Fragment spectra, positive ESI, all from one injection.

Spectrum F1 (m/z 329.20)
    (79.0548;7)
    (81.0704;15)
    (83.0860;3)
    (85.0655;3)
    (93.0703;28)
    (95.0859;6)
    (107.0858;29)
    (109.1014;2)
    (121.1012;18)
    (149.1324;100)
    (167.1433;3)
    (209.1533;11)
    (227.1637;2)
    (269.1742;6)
Fragments with one fitting formula: 149.1324 C11H17+, 121.1012 C9H13+, 107.0858 C8H11+, 95.0859 C7H11+, 93.0703 C7H9+, 81.0704 C6H9+, 79.0548 C6H7+. No formula scored well. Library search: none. Elutes at 5.9 min.

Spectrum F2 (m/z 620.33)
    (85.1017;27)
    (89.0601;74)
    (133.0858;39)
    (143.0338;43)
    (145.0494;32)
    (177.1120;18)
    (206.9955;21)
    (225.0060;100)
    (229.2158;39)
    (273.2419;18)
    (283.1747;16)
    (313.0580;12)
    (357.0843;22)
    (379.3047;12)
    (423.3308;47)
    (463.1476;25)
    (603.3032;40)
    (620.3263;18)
Fragments with one fitting formula: 89.0601 C4H9O2+, 85.1017 C6H13+. Possible markers: 89.0601 (polyethylene glycol unit). No formula scored well. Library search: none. Elutes at 5.9 min.

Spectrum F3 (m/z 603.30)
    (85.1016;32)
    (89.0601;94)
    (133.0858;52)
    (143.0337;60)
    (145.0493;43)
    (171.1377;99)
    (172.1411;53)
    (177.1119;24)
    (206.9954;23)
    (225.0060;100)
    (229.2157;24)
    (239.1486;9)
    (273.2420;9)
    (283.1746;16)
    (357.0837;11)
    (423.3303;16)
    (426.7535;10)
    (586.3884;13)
Fragments with one fitting formula: 89.0601 C4H9O2+, 85.1016 C6H13+. Possible markers: 89.0601 (polyethylene glycol unit). No formula scored well. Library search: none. Elutes at 5.9 min.

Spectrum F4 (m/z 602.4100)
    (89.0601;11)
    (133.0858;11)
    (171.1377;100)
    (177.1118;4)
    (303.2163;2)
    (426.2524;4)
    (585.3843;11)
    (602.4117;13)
Fragments with one fitting formula: 89.0601 C4H9O2+. No formula scored well. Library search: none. Elutes at 5.9 min.

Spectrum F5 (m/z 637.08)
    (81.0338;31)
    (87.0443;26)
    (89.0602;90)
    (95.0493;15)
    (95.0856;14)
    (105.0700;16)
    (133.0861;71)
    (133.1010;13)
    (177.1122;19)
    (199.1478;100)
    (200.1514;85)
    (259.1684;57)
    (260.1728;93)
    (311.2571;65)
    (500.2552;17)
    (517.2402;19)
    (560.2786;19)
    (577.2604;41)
Fragments with one fitting formula: 105.0700 C8H9+, 95.0856 C7H11+, 89.0602 C4H9O2+, 87.0443 C4H7O2+, 81.0338 C5H5O+. Possible markers: 89.0602 (polyethylene glycol unit). No formula scored well. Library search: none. Elutes at 5.9 min.

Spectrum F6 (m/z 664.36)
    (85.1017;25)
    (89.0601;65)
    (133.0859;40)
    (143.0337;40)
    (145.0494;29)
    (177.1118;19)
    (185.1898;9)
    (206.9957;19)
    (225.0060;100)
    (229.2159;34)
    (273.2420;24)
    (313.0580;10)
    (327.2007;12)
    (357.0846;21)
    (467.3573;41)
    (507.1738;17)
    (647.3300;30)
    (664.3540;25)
Fragments with one fitting formula: 89.0601 C4H9O2+, 85.1017 C6H13+. Possible markers: 89.0601 (polyethylene glycol unit). No formula scored well. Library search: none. Elutes at 5.9 min.

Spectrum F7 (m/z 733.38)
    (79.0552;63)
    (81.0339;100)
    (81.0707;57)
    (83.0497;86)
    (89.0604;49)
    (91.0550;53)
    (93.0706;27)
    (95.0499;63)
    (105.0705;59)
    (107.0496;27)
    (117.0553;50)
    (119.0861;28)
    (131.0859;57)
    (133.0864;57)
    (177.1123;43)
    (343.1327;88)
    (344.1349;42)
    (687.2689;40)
Fragments with one fitting formula: 131.0859 C10H11+, 119.0861 C9H11+, 117.0553 C5H9O3+, 107.0496 C7H7O+, 105.0705 C8H9+, 95.0499 C6H7O+, 93.0706 C7H9+, 91.0550 C7H7+, 89.0604 C4H9O2+, 83.0497 C5H7O+, 81.0707 C6H9+, 81.0339 C5H5O+, 79.0552 C6H7+. Possible markers: 91.0550 (benzyl or tropylium), 89.0604 (polyethylene glycol unit). No formula scored well. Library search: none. Elutes at 5.9 min.

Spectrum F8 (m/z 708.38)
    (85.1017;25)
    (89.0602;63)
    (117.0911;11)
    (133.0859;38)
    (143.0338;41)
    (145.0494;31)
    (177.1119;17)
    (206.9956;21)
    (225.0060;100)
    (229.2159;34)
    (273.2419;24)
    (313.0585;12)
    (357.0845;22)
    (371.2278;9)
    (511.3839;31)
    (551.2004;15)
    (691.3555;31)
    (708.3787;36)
Fragments with one fitting formula: 89.0602 C4H9O2+, 85.1017 C6H13+. Possible markers: 89.0602 (polyethylene glycol unit). No formula scored well. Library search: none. Elutes at 5.9 min.

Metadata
Organism or sample type: Homo sapiens
Instrument: Q Exactive
Method: Q Exactive
Material: feces
Project: AMG SeedGrant
